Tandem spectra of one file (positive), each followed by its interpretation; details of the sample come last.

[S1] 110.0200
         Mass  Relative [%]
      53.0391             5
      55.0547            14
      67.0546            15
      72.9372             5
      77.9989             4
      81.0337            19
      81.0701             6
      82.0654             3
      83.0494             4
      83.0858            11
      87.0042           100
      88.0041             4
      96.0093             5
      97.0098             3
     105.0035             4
Probably not a sample metabolite as such: magnesium adduct ion, MgC2H4N3O+. This scan alone may not settle the call. (p = 0.90). tR 111 s.

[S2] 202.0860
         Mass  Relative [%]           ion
     115.1449             6
     160.0755            50 C10H10NO+ loss of C2H2O
     184.0762            13 C12H10NO+ loss of H2O
     202.0863           100 C12H12NO2+ precursor
C12H12NO2+; most likely C12H11NO2 as [M+H]+. No structure assigned. (p = 0.82). tR 112 s.
Structure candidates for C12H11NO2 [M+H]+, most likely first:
  N-(2-methylchromen-4-ylidene)acetamide, CC(=O)N=c1cc(C)oc2ccccc12 (0.14)
  (3-methylisoquinolin-1-yl) acetate, CC(=O)Oc1nc(C)cc2ccccc12 (0.05)
  1-acetyl-2-methylquinolin-4-one, CC(=O)n1c(C)cc(=O)c2ccccc21 (0.05)
  CC(=O)Nc1cccc2ccc(O)cc12 (0.05)
  none of these (0.71)

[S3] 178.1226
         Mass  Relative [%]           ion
      58.0655            17      C3H8N+
      67.0245             3
      88.0215            13
      91.0541             7 C7H7+ loss of C4H9NO
     102.9477             5
     105.0703             3 C8H9+ loss of C3H7NO
     119.0492            50 C8H7O+ loss of C3H9N
     131.9746             6
     155.9754             5
     160.0391             5
     160.0754            15
     178.1226           100 C11H16NO+ precursor
The ion is C11H16NO+. This scan alone may not settle the call. (p = 0.98). tR 113 s.
Structure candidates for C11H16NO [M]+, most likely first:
  trimethyl(phenacyl)azanium, C[N+](C)(C)CC(=O)c1ccccc1 (0.47)
  none of these (0.53)

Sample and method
Sample origin: Rattus norvegicus
Mass spectrometer: Q Exactive
Preparation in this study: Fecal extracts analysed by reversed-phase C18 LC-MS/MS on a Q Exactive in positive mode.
Sample metadata: treatment: prebiotic diet; setting: chronic disruption of rhythms; material: feces
Data set: ONR Primary - Rat - fecal
